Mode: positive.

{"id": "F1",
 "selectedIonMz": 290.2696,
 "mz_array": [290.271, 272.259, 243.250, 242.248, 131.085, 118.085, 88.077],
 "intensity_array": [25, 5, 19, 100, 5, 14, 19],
 "ann": ["precursor", "C16H34NO2+ (loss of H2O)", "", "C15H32NO+ (loss of CH4O2)", "", "", ""]}
Annotation: Best ion formula, uncertain: C16H36NO3+. Observed at 322 s.
Structure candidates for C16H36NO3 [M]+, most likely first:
dodecyl-hydroxy-bis(2-hydroxyethyl)azanium, CCCCCCCCCCCC[N+](O)(CCO)CCO 43%
none of these 57%

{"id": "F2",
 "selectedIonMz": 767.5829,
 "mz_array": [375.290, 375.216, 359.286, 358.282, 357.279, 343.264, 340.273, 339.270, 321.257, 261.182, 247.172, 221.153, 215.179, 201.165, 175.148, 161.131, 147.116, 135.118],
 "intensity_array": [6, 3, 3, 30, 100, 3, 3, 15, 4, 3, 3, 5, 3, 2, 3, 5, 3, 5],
 "ann": ["C24H39O3+", "", "", "", "C24H37O2+", "", "", "", "", "", "", "C14H21O2+", "", "", "", "", "", ""]}
Annotation: Tentatively CC(CCC(=O)OC1CCC2(C)C(CCC3C2CC(O)C2(C)C(C(C)CCC(=O)O)CCC32)C1)C1CCC2C3CCC4CC(O)CCC4(C)C3CC(O)C12C or a related isomer (C48H78O7, [M+H]+). Observed at 342 s.
Structure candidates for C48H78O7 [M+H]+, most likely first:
CC(CCC(=O)OC1CCC2(C)C(C1)CC(O)C1C2CCC2(C)C(C(C)CCC(=O)O)CCC12)C1CCC2C3C(O)CC4CC(O)CCC4(C)C3CCC12C 12%
CC(CCC(=O)OC1CCC2(C)C(CCC3C2CC(O)C2(C)C(C(C)CCC(=O)O)CCC32)C1)C1CCC2C3CCC4CC(O)CCC4(C)C3CC(O)C12C 8%
CC(CCC(=O)O)C1CCC2C3C(O)CC4CC(OC(=O)CCC(C)C5CCC6C7CCC8CC(O)CCC8(C)C7CC(O)C56C)CCC4(C)C3CCC12C 3%
CC(CCC(=O)OC1CCC2(C)C(C1)CC(O)C1C2CCC2(C)C(C(C)CCC(=O)O)CCC12)C1CCC2C3CC(O)C4CC(O)CCC4(C)C3CCC12C 3%
CC(CCC(=O)OC1CC2CC(O)CCC2(C)C2CCC3(C)C(C(C)CCC(=O)O)CCC3C12)C1CCC2C3C(O)CC4CC(O)CCC4(C)C3CCC12C 3%
none of these 71%

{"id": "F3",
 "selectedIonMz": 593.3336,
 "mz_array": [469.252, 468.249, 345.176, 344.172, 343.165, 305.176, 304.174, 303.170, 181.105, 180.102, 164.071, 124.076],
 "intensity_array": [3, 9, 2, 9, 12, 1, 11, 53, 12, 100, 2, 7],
 "ann": ["", "C26H34N3O5+", "", "", "C19H23N2O4+", "", "", "C17H23N2O3+", "", "C10H14NO2+", "", "C7H10NO+"]}
Annotation: [M+H]+ of C33H44N4O6; best candidate, uncertain: Urobilinogen, CCC1=C(C)C(Cc2[nH]c(Cc3[nH]c(CC4NC(=O)C(C)=C4CC)c(C)c3CCC(=O)O)c(CCC(=O)O)c2C)NC1=O. Class: Tetrapyrroles and derivatives. Observed at 326 s.
Structure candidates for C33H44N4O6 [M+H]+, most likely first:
Urobilinogen, CCC1=C(C)C(Cc2[nH]c(Cc3[nH]c(CC4NC(=O)C(C)=C4CC)c(C)c3CCC(=O)O)c(CCC(=O)O)c2C)NC1=O 65%
CCC1=C(C)C(Cc2[nH]c(Cc3[nH]c(CC4NC(=O)C(CC)=C4C)c(C)c3CCC(=O)O)c(CCC(=O)O)c2C)NC1=O 6%
none of these 29%

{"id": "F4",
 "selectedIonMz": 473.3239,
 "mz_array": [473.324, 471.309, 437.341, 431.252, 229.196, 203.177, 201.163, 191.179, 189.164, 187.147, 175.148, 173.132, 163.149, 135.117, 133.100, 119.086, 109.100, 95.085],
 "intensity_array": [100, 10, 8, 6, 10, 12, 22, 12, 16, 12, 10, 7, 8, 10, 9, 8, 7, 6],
 "ann": ["precursor", "", "", "", "", "", "C15H21+", "C14H23+", "C14H21+", "C14H19+", "C13H19+", "C13H17+", "", "C10H15+", "", "C9H11+", "C8H13+", "C7H11+"]}
Annotation: [M+Na]+ of C27H46O5, probably trihydroxycholestanoic acid, CC(CCCC(C)C1CCC2C3C(O)CC4CC(O)CCC4(C)C3CC(O)C12C)C(=O)O. Class: Steroids and steroid derivatives. Another ion of the same compound would help confirm this. Observed at 373 s.

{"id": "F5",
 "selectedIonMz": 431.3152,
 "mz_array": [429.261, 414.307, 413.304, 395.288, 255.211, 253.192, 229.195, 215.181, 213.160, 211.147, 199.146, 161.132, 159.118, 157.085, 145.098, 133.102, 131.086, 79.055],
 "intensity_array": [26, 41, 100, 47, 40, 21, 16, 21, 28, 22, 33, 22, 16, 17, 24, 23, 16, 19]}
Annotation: Ion formula C27H43O4+; adduct and structure open. Observed at 323 s.

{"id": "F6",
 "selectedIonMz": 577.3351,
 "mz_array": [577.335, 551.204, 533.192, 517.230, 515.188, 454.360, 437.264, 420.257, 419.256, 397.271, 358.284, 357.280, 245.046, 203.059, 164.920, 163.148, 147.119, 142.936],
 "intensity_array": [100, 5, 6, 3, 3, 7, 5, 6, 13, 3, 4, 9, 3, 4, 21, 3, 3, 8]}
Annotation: Ion formula C30H50NaO9+; adduct and structure open. Another ion of the same compound would help confirm this. Observed at 317 s.

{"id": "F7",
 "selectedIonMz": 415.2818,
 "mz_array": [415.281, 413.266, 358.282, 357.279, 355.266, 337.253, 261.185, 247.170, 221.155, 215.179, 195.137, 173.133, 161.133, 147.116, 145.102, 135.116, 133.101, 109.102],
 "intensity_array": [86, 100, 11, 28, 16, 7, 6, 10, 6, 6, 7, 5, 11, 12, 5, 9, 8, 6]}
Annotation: Ion formula C24H40NaO4+; adduct and structure open. Observed at 367 s.

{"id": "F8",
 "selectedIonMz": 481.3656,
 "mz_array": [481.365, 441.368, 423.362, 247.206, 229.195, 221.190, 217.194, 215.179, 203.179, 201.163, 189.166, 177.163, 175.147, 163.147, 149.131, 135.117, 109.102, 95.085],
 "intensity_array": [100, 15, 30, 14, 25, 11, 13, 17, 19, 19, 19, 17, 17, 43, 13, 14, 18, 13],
 "ann": ["precursor", "", "C30H47O+ (loss of H3NaO2)", "C17H27O+", "C17H25+", "C15H25O+", "C16H25+", "C16H23+", "C15H23+", "C15H21+", "", "C13H21+", "C13H19+", "C12H19+", "C11H17+", "C10H15+", "C8H13+", "C7H11+"]}
Annotation: Likely formula C30H50O3 ([M+Na]+, ion C30H50NaO3+). Observed at 441 s.

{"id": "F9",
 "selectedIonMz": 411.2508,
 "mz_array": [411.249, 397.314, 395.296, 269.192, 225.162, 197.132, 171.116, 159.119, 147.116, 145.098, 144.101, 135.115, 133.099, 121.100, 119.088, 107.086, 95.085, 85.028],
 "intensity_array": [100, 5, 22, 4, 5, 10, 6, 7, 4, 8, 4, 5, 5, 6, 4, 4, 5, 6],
 "ann": ["precursor", "", "", "", "", "C15H17+", "C13H15+", "", "", "", "", "", "", "C9H13+", "", "", "C7H11+", "C4H5O2+"]}
Annotation: Best ion formula, uncertain: C24H36NaO4+. Observed at 350 s.

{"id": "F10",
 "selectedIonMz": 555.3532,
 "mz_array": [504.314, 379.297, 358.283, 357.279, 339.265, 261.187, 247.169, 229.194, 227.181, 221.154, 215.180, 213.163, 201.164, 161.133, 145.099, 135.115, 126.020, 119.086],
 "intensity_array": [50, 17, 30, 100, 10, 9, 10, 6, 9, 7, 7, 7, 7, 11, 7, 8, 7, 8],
 "ann": ["", "C27H39O+", "", "C24H37O2+", "", "", "C16H23O2+", "C17H25+", "", "C14H21O2+", "", "C16H21+", "C15H21+", "C12H17+", "", "", "", "C9H11+"]}
Annotation: Likely formula C30H50O9 ([M+H]+, ion C30H51O9+). Observed at 309 s.
Structure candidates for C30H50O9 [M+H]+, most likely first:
CC(CCC(=O)O)C1CCC2C3CCC4CC(OC5OC(CO)C(O)C(O)C5O)CCC4(C)C3CC(O)C12C 30%
chenodeoxycholic acid-3-O-glucoside, CC(CCC(=O)O)C1CCC2C3C(O)CC4CC(OC5OC(CO)C(O)C(O)C5O)CCC4(C)C3CCC12C 9%
CC(CCC(=O)O)C1CCC2C3CC(OC4OC(CO)C(O)C(O)C4O)C4CC(O)CCC4(C)C3CCC12C 5%
none of these 56%

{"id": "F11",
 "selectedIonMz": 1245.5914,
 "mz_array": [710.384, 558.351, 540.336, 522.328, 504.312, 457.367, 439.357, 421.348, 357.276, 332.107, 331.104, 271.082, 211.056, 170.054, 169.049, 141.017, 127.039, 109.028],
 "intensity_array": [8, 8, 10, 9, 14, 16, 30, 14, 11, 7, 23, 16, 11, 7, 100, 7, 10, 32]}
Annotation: Fragments with one fitting formula: 127.039 C6H7O3+, 109.028 C6H5O2+. Observed at 311 s.

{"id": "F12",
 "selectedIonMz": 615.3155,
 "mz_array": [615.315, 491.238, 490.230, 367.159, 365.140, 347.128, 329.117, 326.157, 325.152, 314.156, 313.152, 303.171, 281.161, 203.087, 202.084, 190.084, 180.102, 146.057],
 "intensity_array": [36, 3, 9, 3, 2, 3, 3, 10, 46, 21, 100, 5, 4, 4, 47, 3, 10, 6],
 "ann": ["precursor", "", "C26H33N3NaO5+", "", "", "", "", "", "C17H22N2NaO3+", "", "C16H22N2NaO3+", "", "", "", "C10H13NNaO2+", "", "C10H14NO2+", "C7H9NNaO+"]}
Annotation: [M+Na]+ of C33H44N4O6, probably Urobilinogen, CCC1=C(C)C(Cc2[nH]c(Cc3[nH]c(CC4NC(=O)C(C)=C4CC)c(C)c3CCC(=O)O)c(CCC(=O)O)c2C)NC1=O. Observed at 326 s.
Structure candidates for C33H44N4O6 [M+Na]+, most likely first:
Urobilinogen, CCC1=C(C)C(Cc2[nH]c(Cc3[nH]c(CC4NC(=O)C(C)=C4CC)c(C)c3CCC(=O)O)c(CCC(=O)O)c2C)NC1=O 71%
CCC1=C(C)C(Cc2[nH]c(Cc3[nH]c(CC4NC(=O)C(CC)=C4C)c(C)c3CCC(=O)O)c(CCC(=O)O)c2C)NC1=O 8%
none of these 21%

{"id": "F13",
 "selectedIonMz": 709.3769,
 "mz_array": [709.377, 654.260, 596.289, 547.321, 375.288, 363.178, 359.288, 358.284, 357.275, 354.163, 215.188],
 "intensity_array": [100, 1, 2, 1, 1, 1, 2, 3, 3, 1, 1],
 "ann": ["precursor", "", "", "C29H48NaO8+", "", "C18H28NaO6+", "", "", "C22H38NaO2+", "", ""]}
Annotation: Likely formula C35H58O13 ([M+Na]+, ion C35H58NaO13+). Class: Steroids and steroid derivatives. Another ion of the same compound would help confirm this. Observed at 312 s.

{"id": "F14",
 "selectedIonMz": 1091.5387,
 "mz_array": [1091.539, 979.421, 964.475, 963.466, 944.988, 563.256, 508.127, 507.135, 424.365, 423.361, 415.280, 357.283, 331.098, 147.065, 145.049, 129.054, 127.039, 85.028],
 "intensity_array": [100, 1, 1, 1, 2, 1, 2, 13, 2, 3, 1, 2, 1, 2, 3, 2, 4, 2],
 "ann": ["precursor", "", "", "", "", "", "", "", "C28H49NaO+•", "C30H47O+", "C24H40NaO4+", "", "C21H15O4+", "C6H11O4+", "C6H9O4+", "C6H9O3+", "C6H7O3+", "C4H5O2+"]}
Annotation: Tentatively Soyasaponin bg, CC1=C(O)C(=O)CC(OC2CC(C)(C)CC3C4=CCC5C6(C)CCC(OC7OC(C(=O)O)C(O)C(O)C7OC7OC(CO)C(O)C(O)C7OC7OC(C)C(O)C(O)C7O)C(C)(CO)C6CCC5(C)C4(C)CCC23C)O1 or a related isomer (C54H84O21, [M+Na]+). Observed at 338 s.
Structure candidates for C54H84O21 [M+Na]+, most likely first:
Soyasaponin bg, CC1=C(O)C(=O)CC(OC2CC(C)(C)CC3C4=CCC5C6(C)CCC(OC7OC(C(=O)O)C(O)C(O)C7OC7OC(CO)C(O)C(O)C7OC7OC(C)C(O)C(O)C7O)C(C)(CO)C6CCC5(C)C4(C)CCC23C)O1 70%
none of these 30%

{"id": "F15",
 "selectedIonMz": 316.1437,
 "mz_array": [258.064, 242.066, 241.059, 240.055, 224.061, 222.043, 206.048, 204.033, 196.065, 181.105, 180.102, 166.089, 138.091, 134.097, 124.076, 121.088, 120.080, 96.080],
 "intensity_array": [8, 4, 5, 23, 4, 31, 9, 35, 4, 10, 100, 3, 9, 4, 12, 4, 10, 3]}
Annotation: Likely calcium adduct ion: CaC13H26NO5+. Observed at 327 s.

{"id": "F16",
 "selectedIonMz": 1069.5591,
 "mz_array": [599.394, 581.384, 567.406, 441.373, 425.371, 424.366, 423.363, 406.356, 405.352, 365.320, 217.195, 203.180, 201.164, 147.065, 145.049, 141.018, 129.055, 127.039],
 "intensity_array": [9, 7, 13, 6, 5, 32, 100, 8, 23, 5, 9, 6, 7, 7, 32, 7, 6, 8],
 "ann": ["C36H55O7+", "", "", "C30H49O2+", "", "", "C30H47O+", "", "C30H45+", "C27H41+", "C16H25+", "C15H23+", "C15H21+", "C6H11O4+", "C6H9O4+", "C6H5O4+", "C6H9O3+", "C6H7O3+"]}
Annotation: Likely Soyasaponin bg, CC1=C(O)C(=O)CC(OC2CC(C)(C)CC3C4=CCC5C6(C)CCC(OC7OC(C(=O)O)C(O)C(O)C7OC7OC(CO)C(O)C(O)C7OC7OC(C)C(O)C(O)C7O)C(C)(CO)C6CCC5(C)C4(C)CCC23C)O1 or a close isomer (C54H84O21, [M+H]+). Observed at 339 s.
Structure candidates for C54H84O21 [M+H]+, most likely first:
Soyasaponin bg, CC1=C(O)C(=O)CC(OC2CC(C)(C)CC3C4=CCC5C6(C)CCC(OC7OC(C(=O)O)C(O)C(O)C7OC7OC(CO)C(O)C(O)C7OC7OC(C)C(O)C(O)C7O)C(C)(CO)C6CCC5(C)C4(C)CCC23C)O1 72%
none of these 28%

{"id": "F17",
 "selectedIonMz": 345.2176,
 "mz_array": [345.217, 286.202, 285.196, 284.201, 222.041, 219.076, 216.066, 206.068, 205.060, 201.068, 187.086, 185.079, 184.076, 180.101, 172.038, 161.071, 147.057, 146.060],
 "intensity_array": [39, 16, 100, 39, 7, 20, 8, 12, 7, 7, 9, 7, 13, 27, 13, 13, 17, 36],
 "ann": ["precursor", "", "C18H25N2O+ (loss of C2H4O2)", "C19H26NO+ (loss of CH3NO2)", "", "C11H11N2O3+", "C12H10NO3+", "C10H10N2O3+•", "C10H9N2O3+", "", "C11H11N2O+", "", "C12H10NO+", "C10H14NO2+", "C10H6NO2+", "C9H9N2O+", "", "C9H8NO+"]}
Annotation: Likely formula C20H28N2O3 ([M+H]+, ion C20H29N2O3+). This scan alone may not settle the call. Observed at 326 s.

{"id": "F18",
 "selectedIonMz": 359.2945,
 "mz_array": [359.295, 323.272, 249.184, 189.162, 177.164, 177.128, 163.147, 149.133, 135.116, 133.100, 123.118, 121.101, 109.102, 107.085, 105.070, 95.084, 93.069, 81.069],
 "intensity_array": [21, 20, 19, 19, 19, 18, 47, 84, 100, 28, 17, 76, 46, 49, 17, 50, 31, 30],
 "ann": ["precursor", "C24H35+ (loss of 2 H2O)", "C16H25O2+", "", "C13H21+", "C12H17O+", "C12H19+", "C11H17+", "C10H15+", "C10H13+", "", "C9H13+", "C8H13+", "C8H11+", "C8H9+", "C7H11+", "C7H9+", "C6H9+"]}
Annotation: [M+H-H2O]+ of C24H40O3; best candidate, uncertain: Lithocholic acid, CC(CCC(=O)O)C1CCC2C3CCC4CC(O)CCC4(C)C3CCC12C. Class: Steroids and steroid derivatives. Observed at 420 s.
Structure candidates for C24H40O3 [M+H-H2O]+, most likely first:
Lithocholic acid, CC(CCC(=O)O)C1CCC2C3CCC4CC(O)CCC4(C)C3CCC12C 60%
CC(CCC(=O)O)C1CCC2C3CCC4CCCC(O)C4(C)C3CCC12C 4%
7alpha-Hydroxy-5beta-cholan-24-oic Acid, CC(CCC(=O)O)C1CCC2C3C(O)CC4CCCCC4(C)C3CCC12C 3%
none of these 33%

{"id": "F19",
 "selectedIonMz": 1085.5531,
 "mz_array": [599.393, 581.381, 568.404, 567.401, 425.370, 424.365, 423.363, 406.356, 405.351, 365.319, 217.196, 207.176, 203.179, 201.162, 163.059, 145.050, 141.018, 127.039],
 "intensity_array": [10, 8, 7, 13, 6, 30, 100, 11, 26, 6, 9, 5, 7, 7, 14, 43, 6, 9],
 "ann": ["C36H55O7+", "", "", "", "", "", "C30H47O+", "", "C30H45+", "C27H41+", "C16H25+", "", "C15H23+", "", "C6H11O5+", "C6H9O4+", "C6H5O4+", "C6H7O3+"]}
Annotation: Likely CC1=C(O)C(=O)CC(OC2CC(C)(C)CC3C4=CCC5C6(C)CCC(OC7OC(C(=O)O)C(O)C(O)C7OC7OC(CO)C(O)C(O)C7OC7OC(CO)C(O)C(O)C7O)C(C)(CO)C6CCC5(C)C4(C)CCC23C)O1 or a close isomer (C54H84O22, [M+H]+). Observed at 334 s.
Structure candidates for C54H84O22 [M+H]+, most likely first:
CC1=C(O)C(=O)CC(OC2CC(C)(C)CC3C4=CCC5C6(C)CCC(OC7OC(C(=O)O)C(O)C(O)C7OC7OC(CO)C(O)C(O)C7OC7OC(CO)C(O)C(O)C7O)C(C)(CO)C6CCC5(C)C4(C)CCC23C)O1 70%
CC1=C(O)C(=O)CC(OC23CCC(C)(C)CC2C2=CCC4C5(C)CCC(OC6OC(C(=O)O)C(O)C(O)C6OC6OC(CO)C(O)C(O)C6OC6OC(CO)C(O)C(O)C6O)C(C)(CO)C5CCC4(C)C2(C)CC3C)O1 7%
none of these 23%

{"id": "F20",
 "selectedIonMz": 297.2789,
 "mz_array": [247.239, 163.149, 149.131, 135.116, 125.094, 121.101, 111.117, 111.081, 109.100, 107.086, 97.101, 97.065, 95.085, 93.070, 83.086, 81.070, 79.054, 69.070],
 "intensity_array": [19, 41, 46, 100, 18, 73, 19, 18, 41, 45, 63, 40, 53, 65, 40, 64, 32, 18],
 "ann": ["", "C12H19+", "", "C10H15+", "", "C9H13+", "C8H15+", "C7H11O+", "", "", "C7H13+", "C6H9O+", "C7H11+", "C7H9+", "C6H11+", "C6H9+", "C6H7+", "C5H9+"]}
Annotation: Likely formula C19H36O2 ([M+H]+, ion C19H37O2+). Observed at 492 s.

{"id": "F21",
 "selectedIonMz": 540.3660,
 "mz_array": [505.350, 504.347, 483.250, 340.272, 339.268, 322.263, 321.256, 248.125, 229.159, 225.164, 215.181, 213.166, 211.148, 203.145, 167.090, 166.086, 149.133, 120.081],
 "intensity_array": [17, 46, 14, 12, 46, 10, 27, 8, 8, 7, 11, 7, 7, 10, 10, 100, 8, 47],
 "ann": ["", "C33H46NO3+ (loss of 2 H2O)", "", "", "C24H35O+", "", "C24H33+", "", "C16H21O+", "C17H21+", "", "", "C16H19+", "", "", "C9H12NO2+ (piece *NC(Cc1ccccc1)C(=O)O)", "C11H17+", "C8H10N+ phenylalanine immonium"]}
Annotation: [M+H]+ of C33H49NO5, probably Phe-DCA, CC(CCC(=O)NC(Cc1ccccc1)C(=O)O)C1CCC2C3CCC4CC(O)CCC4(C)C3CC(O)C12C. Class: Steroids and steroid derivatives. Observed at 382 s.
Structure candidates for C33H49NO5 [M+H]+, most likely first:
Phe-DCA, CC(CCC(=O)NC(Cc1ccccc1)C(=O)O)C1CCC2C3CCC4CC(O)CCC4(C)C3CC(O)C12C 71%
Phenylalanine conjugated chenodeoxycholic acid, CC(CCC(=O)NC(Cc1ccccc1)C(=O)O)C1CCC2C3C(O)CC4CC(O)CCC4(C)C3CCC12C 4%
none of these 25%

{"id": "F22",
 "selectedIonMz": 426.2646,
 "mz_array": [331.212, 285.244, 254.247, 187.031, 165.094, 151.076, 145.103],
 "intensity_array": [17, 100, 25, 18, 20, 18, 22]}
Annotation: Losses from the precursor: C2H8NO4P to 285.244. Fragments with one fitting formula: 151.076 C9H11O2+. Observed at 357 s.

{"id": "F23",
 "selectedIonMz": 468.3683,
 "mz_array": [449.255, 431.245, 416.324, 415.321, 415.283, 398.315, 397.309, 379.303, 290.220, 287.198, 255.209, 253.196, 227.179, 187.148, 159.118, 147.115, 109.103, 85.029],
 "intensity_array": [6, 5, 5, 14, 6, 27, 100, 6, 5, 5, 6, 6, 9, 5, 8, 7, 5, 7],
 "ann": ["", "", "", "C27H43O3+ (loss of 2 H2O + NH3)", "", "", "C27H41O2+ (loss of H9NO3)", "", "", "", "", "C19H25+", "C17H23+", "C14H19+", "", "", "", ""]}
Annotation: Likely trihydroxycholestanoic acid, CC(CCCC(C)C1CCC2C3C(O)CC4CC(O)CCC4(C)C3CC(O)C12C)C(=O)O or a close isomer (C27H46O5, [M+NH4]+). Class: Steroids and steroid derivatives. This scan alone may not settle the call. Observed at 372 s.
Structure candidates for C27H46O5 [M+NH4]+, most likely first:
trihydroxycholestanoic acid, CC(CCCC(C)C1CCC2C3C(O)CC4CC(O)CCC4(C)C3CC(O)C12C)C(=O)O 10%
CCCC1C(O)C2C(CC(O)C3(C)C(C(C)CCC(=O)O)CCC23)C2(C)CCC(O)CC12 6%
1beta,3alpha,7alpha-trihydroxy-5beta-cholestan-26-oic acid, CC(CCCC(C)C1CCC2C3C(O)CC4CC(O)CC(O)C4(C)C3CCC12C)C(=O)O 5%
CC(CCCC(C)C1CC(O)C2C3C(O)CC4CC(O)CCC4(C)C3CCC12C)C(=O)O 4%
none of these 75%

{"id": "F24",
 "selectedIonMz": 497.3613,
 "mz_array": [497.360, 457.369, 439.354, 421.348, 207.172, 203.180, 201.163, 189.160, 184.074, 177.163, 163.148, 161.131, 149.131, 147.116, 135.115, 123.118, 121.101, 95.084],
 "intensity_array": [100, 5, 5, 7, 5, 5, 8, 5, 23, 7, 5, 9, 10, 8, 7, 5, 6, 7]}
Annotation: Fragments with one fitting formula: 163.148 C12H19+, 147.116 C11H15+, 121.101 C9H13+. Observed at 387 s.

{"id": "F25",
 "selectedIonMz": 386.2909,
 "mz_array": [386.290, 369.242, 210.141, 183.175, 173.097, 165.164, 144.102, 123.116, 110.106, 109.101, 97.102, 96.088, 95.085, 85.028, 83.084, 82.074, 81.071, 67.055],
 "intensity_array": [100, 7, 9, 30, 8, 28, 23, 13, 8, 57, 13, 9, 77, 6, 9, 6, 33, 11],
 "ann": ["precursor", "", "C16H18+•", "C12H23O+", "", "C12H21+", "C7H14NO2+", "C9H15+", "", "C8H13+", "C7H13+", "", "C7H11+", "C4H5O2+", "", "", "C6H9+", "C5H7+"]}
Annotation: Likely formula C21H39NO5 ([M+H]+, ion C21H40NO5+). Observed at 325 s.

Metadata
Organism: Acinonyx jubatus
Mass spectrometer: maXis
Time: DAY 173
Health: healthy
Method: C18 positive ESI maXis
Material: feces
Dataset: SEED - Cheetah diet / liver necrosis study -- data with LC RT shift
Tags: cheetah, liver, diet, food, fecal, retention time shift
